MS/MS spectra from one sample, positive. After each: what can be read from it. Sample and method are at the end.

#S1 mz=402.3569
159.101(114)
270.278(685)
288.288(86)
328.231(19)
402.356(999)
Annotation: Best ion formula, uncertain: C23H48NO4+. RT = 1308 s.
Annotated peaks: 402.356 C23H48NO4+ precursor; 288.288 C17H38NO2+ (loss of C6H10O2); 270.278 C17H36NO+ (loss of C6H12O3); 159.101 C8H15O3+

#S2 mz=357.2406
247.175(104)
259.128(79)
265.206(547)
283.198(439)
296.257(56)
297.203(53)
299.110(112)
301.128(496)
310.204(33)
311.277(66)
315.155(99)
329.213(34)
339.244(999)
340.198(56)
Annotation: The ion is C23H33O3+. This scan alone may not settle the call. Some main peaks are unassigned, so the spectrum may be mixed. RT = 1371 s

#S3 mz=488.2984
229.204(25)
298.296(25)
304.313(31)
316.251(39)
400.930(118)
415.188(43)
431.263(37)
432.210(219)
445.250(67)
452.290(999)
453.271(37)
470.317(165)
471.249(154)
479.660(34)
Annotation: Best ion formula, uncertain: C28H42NO6+. This scan alone may not settle the call. Some main peaks are unassigned, so the spectrum may be mixed. RT = 1382 s

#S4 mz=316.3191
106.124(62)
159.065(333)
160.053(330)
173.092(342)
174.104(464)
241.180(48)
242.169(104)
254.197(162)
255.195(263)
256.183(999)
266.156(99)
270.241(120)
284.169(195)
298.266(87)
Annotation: Best ion formula, uncertain: C19H42NO2+. RT = 1372 s

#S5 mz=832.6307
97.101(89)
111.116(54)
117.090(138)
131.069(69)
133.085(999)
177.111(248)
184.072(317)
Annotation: Small ions: 133.085 C6H13O3+, 131.069 C6H11O3+, 117.090 C6H13O2+, 111.116 C8H15+, 97.101 C7H13+. Possible markers: 133.085 (polyethylene glycol unit). RT = 1315 s

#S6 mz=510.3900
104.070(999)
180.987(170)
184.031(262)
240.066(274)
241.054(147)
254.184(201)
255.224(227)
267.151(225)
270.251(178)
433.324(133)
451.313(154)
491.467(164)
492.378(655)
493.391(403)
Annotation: Best ion formula, uncertain: C26H57NO6P+. RT = 1393 s

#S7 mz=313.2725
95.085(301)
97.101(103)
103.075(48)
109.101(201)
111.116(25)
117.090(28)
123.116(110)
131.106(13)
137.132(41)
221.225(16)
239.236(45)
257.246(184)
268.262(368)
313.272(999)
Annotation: The ion is C19H37O3+. RT = 1306 s.
Annotated peaks: 313.272 C19H37O3+ precursor; 257.246 C16H33O2+ (loss of C3H4O); 239.236 C16H31O+ (loss of C3H6O2); 221.225 C16H29+ (loss of C3H8O3); 137.132 C10H17+ (loss of C9H20O3); 123.116 C9H15+ (loss of C10H22O3); 117.090 C6H13O2+ (loss of C13H24O); 111.116 C8H15+; 109.101 C8H13+; 103.075 C5H11O2+; 97.101 C7H13+; 95.085 C7H11+

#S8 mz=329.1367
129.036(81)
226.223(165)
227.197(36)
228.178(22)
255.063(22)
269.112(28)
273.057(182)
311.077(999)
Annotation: Best ion formula, uncertain: C19H21O5+. This scan alone may not settle the call. Some main peaks are unassigned, so the spectrum may be mixed. RT = 1354 s

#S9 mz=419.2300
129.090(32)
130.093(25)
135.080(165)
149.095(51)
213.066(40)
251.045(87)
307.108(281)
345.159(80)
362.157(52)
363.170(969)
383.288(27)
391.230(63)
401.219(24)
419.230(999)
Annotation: Ion C24H36O4P+, likely [M+H]+ of C24H35O4P; structure open. RT = 1349 s.
Annotated peaks: 419.230 C24H36O4P+ precursor; 363.170 C20H28O4P+ (loss of C4H8); 345.159 C20H26O3P+ (loss of C4H10O); 307.108 C16H20O4P+ (loss of C8H16); 251.045 C12H12O4P+ (loss of C12H24); 213.066 C10H14O3P+; 149.095 C10H13O+; 135.080 C9H11O+

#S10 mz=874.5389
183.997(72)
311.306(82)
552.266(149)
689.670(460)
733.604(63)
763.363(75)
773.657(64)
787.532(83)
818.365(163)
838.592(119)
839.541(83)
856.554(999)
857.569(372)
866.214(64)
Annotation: Best ion formula, uncertain: C45H81NO13P+. Another ion of the same compound would help confirm this. Some main peaks are unassigned, so the spectrum may be mixed. RT = 1397 s

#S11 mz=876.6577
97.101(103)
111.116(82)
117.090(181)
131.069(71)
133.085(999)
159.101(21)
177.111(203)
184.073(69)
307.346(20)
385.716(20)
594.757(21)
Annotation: Ion C44H94NO15+, likely [M+NH4]+ of C44H90O15; structure open. Likely class: Organooxygen compounds. RT = 1304 s.
Possible structures for C44H90O15 [M+NH4]+ (probability): CCCCCCCCCCCCCCCCOCCOCCOCCOCCOCCOCCOCCOCCOCCOCCOCCOCCOCCOCCO, p=48%; something else, p=52%
Annotated peaks: 177.111 C8H17O4+; 133.085 C6H13O3+; 131.069 C6H11O3+; 117.090 C6H13O2+; 111.116 C8H15+; 97.101 C7H13+

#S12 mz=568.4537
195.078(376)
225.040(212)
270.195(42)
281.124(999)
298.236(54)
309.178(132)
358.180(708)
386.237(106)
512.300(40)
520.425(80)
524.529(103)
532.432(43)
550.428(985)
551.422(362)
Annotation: Best ion formula, uncertain: C33H62NO6+. RT = 1320 s

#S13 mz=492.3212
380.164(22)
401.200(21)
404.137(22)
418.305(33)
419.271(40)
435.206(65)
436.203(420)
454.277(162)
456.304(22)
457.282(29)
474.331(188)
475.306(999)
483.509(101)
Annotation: Best ion formula, uncertain: C28H47NO4P+. Another ion of the same compound would help confirm this. Some main peaks are unassigned, so the spectrum may be mixed. RT = 1360 s

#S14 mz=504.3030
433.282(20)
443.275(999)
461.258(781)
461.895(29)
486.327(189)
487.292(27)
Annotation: Probably LPE 18:0, C23H48NO7P, as [M+Na]+. This scan alone may not settle the call. RT = 1319 s

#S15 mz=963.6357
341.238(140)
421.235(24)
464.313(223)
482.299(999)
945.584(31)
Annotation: Best ion formula, uncertain: C46H97N2O14P2+. This scan alone may not settle the call. RT = 1322 s.
Annotated peaks: 482.299 C26H45NO5P+

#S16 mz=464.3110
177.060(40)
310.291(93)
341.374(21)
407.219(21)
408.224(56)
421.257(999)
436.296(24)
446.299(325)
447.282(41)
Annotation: The ion is C23H47NO6P+. Likely class: Glycerophospholipids. This scan alone may not settle the call. RT = 1325 s.
Annotated peaks: 446.299 C23H45NO5P+ (loss of H2O)

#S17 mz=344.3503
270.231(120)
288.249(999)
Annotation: Best ion formula, uncertain: C21H46NO2+. Some main peaks are unassigned, so the spectrum may be mixed. RT = 1374 s

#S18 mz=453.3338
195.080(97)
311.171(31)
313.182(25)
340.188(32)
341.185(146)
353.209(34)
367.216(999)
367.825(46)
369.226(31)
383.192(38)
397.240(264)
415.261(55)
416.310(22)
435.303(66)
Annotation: Best ion formula, uncertain: C30H45O3+. Some main peaks are unassigned, so the spectrum may be mixed. RT = 1384 s

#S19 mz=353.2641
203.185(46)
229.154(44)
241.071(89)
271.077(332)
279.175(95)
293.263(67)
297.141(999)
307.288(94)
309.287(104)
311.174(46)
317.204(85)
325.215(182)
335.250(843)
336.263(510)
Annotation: Best ion formula, uncertain: C19H38NaO4+. Another ion of the same compound would help confirm this. RT = 1337 s

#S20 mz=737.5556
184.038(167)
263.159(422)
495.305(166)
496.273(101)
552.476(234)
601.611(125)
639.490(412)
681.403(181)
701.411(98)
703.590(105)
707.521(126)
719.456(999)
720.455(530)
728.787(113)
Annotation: Best ion formula, uncertain: C42H78N2O6P+. This scan alone may not settle the call. RT = 1386 s

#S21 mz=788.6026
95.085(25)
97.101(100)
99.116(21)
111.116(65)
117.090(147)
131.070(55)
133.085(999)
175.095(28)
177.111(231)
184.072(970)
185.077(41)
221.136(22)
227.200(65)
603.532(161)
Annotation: Small ions: 133.085 C6H13O3+, 131.070 C6H11O3+, 117.090 C6H13O2+, 111.116 C8H15+, 97.101 C7H13+. Possible markers: 133.085 (polyethylene glycol unit). RT = 1329 s

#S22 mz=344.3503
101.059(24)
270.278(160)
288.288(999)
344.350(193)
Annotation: Best ion formula, uncertain: C21H46NO2+. RT = 1311 s.
Annotated peaks: 344.350 C21H46NO2+ precursor; 288.288 C17H38NO2+ (loss of C4H8); 270.278 C17H36NO+ (loss of C4H10O)

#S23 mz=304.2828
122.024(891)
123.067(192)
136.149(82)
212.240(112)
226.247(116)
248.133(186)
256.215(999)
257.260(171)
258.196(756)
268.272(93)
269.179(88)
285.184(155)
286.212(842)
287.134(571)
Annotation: The ion is C17H38NO3+. This scan alone may not settle the call. RT = 1334 s

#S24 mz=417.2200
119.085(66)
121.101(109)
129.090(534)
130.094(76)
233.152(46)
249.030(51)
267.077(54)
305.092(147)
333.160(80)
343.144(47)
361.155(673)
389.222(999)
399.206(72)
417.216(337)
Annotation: Formula candidates: C23H33N2O3S+ (score 0.15, explains 73%). Small ions: 129.090 C7H13O2+, 121.101 C9H13+, 119.085 C9H11+. RT = 1330 s

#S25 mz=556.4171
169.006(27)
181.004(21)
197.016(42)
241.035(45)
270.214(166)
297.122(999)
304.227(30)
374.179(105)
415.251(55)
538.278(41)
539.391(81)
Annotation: Not annotated. RT = 1316 s

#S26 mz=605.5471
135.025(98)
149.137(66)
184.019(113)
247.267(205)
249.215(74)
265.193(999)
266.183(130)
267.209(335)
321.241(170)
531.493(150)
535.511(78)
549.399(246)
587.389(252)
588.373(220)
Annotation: Best ion formula, uncertain: C39H73O4+. RT = 1369 s.
Annotated peaks: 321.241 C20H33O3+; 267.209 C20H27+; 265.193 C20H25+

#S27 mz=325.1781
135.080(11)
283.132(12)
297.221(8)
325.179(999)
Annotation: Best ion formula, uncertain: C21H25O3+. RT = 1348 s.
Possible structures for C21H24O3 [M+H]+ (probability): COc1c(C(C)C)ccc2c1CC=C1C3=C(CCC12C)C(=O)OC3, p=14%; something else, p=86%
Annotated peaks: 325.179 C21H25O3+ precursor; 283.132 C18H19O3+ (loss of C3H6); 135.080 C9H11O+ (loss of C12H14O2)

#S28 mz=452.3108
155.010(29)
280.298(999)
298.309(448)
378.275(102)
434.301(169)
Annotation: Tentatively the lipid LPE O-17:1 (C22H46NO6P, [M+H]+). RT = 1318 s.
Annotated peaks: 434.301 C22H45NO5P+ (loss of H2O); 378.275 C19H41NO4P+ (loss of C3H6O2); 298.309 C19H40NO+ (loss of C3H7O5P); 280.298 C19H38N+ (loss of C3H9O6P)

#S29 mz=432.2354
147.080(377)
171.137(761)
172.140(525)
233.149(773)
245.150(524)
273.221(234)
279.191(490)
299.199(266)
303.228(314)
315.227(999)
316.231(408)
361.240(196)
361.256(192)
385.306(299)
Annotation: Unassigned. RT = 1317 s

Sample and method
Organism or sample type: Homo sapiens
MS platform: LTQ Orbitrap Velos
Study design: Lipidomics of human 2B4 cells mock-infected or infected with icSARS-CoV or the icSARS-CoV delta ORF6 mutant at MOI 5. Cells were harvested over a time course from 0 to 72 h post-infection, with replicates per group.
Preparation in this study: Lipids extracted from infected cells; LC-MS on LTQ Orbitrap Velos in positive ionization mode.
Sample metadata: treatment: mock infection; method: lipidomics, positive ionization, LTQ Orbitrap Velos; dose: MOI 5; material: cells; time: 48 h post-infection; strain: 2B4
Dataset: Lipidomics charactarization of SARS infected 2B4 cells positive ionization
Keywords: proteomics
Accession: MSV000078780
